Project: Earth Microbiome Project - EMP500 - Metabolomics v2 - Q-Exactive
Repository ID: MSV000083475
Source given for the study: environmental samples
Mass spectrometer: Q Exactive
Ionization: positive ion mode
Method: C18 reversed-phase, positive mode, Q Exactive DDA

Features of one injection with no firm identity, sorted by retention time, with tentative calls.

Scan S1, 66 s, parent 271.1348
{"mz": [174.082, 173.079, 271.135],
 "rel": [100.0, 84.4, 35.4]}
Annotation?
Best ion formula, uncertain: C11H21NNaO5+. The selected precursor is its M+1 isotope peak.

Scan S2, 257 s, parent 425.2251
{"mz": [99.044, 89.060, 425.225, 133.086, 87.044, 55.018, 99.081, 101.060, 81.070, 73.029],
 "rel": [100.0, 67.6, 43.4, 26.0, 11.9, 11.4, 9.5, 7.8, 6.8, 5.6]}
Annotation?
Low-mass fragments fit 133.086 C6H13O3+, 101.060 C5H9O2+, 99.081 C6H11O+, 99.044 C5H7O2+, 89.060 C4H9O2+, 87.044 C4H7O2+, 81.070 C6H9+, 73.029 C3H5O2+, 55.018 C3H3O+. Commonly read as 133.086 (polyethylene glycol unit), 89.060 (polyethylene glycol unit), though other structures fit. No formula scored well. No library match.

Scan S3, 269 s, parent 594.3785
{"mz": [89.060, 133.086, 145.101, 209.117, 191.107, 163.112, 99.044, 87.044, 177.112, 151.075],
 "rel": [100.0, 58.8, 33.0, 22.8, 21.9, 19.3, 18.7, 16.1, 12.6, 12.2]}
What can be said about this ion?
Low-mass fragments fit 163.112 C11H15O+, 145.101 C11H13+, 133.086 C6H13O3+, 99.044 C5H7O2+, 89.060 C4H9O2+, 87.044 C4H7O2+. Commonly read as 133.086 (polyethylene glycol unit), 89.060 (polyethylene glycol unit), though other structures fit. No formula scored well. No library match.
